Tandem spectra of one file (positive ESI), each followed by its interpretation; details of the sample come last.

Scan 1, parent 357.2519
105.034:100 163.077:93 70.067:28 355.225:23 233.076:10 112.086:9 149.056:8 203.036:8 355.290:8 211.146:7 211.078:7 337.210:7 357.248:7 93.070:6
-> Candidate ion formulas, none certain: C17H33N4O4+, score 0.10. Low-mass fragments fit 93.070 C7H9+. tR 3.2 min.

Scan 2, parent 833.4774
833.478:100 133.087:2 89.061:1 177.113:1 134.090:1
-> [M+Na]+ of C36H74O19; best candidate, uncertain: OCCOCCOCCOCCOCCOCCOCCOCCOCCOCCOCCOCCOCCOCCOCCOCCOCCOCCO. Class: Organooxygen compounds. This ion alone may not settle the call. tR 3.7 min.
Peaks:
89.061 = C4H9O2+
133.087 = C6H13O3+
177.113 = C8H17O4+
833.478 = precursor

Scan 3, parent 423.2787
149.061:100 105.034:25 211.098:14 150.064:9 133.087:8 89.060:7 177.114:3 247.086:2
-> Low-mass fragments fit 133.087 C6H13O3+, 89.060 C4H9O2+. tR 3.7 min.

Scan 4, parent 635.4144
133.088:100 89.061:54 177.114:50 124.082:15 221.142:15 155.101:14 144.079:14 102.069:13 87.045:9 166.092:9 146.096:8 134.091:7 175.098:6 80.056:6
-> Low-mass fragments fit 133.088 C6H13O3+, 89.061 C4H9O2+, 87.045 C4H7O2+. Commonly read as 133.088 (polyethylene glycol unit), 89.061 (polyethylene glycol unit), though other structures fit. tR 4.1 min.

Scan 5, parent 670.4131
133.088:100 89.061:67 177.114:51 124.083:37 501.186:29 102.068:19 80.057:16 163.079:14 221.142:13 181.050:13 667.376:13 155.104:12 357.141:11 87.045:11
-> Low-mass fragments fit 89.061 C4H9O2+, 87.045 C4H7O2+. Commonly read as 89.061 (polyethylene glycol unit), though other structures fit. tR 4.2 min.

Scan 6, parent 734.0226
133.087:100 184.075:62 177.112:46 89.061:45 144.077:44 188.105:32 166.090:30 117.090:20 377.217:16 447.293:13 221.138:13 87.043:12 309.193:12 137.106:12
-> Low-mass fragments fit 89.061 C4H9O2+. Commonly read as 89.061 (polyethylene glycol unit), though other structures fit. tR 10.2 min.

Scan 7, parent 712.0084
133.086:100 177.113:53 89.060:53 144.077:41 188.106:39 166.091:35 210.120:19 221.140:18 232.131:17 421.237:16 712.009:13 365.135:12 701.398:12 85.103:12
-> Low-mass fragments fit 144.077 C5H10N3O2+, 89.060 C4H9O2+. Commonly read as 89.060 (polyethylene glycol unit), though other structures fit. tR 10.2 min.

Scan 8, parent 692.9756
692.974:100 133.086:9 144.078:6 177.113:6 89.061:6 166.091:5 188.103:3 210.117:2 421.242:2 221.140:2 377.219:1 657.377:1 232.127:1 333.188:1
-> Low-mass fragments fit 89.061 C4H9O2+. Commonly read as 89.061 (polyethylene glycol unit), though other structures fit. tR 10.2 min.

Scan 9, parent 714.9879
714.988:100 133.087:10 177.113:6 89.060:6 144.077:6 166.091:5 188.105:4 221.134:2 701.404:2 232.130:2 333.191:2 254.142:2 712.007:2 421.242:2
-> Low-mass fragments fit 144.077 C5H10N3O2+, 89.060 C4H9O2+. Commonly read as 89.060 (polyethylene glycol unit), though other structures fit. tR 10.3 min.

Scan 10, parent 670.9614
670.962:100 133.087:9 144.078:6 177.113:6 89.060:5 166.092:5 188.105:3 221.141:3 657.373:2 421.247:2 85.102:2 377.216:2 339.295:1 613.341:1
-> Low-mass fragments fit 89.060 C4H9O2+, 85.102 C6H13+. Commonly read as 89.060 (polyethylene glycol unit), though other structures fit. tR 10.3 min.

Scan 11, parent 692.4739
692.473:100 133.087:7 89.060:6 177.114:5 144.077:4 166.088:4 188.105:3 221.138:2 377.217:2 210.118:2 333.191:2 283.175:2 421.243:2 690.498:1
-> Low-mass fragments fit 89.060 C4H9O2+. Commonly read as 89.060 (polyethylene glycol unit), though other structures fit. tR 10.3 min.

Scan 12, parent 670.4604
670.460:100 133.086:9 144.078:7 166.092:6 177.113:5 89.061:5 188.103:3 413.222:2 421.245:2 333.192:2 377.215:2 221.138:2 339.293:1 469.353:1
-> Low-mass fragments fit 89.061 C4H9O2+. Commonly read as 89.061 (polyethylene glycol unit), though other structures fit. tR 10.3 min.

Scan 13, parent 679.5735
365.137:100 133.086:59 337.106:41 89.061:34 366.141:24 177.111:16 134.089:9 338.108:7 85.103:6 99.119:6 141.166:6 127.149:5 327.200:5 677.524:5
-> Best ion formula, uncertain: C38H79O9+. This ion alone may not settle the call. tR 10.6 min.

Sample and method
Organism or sample type: Homo sapiens
Mass spectrometer: maXis
Preparation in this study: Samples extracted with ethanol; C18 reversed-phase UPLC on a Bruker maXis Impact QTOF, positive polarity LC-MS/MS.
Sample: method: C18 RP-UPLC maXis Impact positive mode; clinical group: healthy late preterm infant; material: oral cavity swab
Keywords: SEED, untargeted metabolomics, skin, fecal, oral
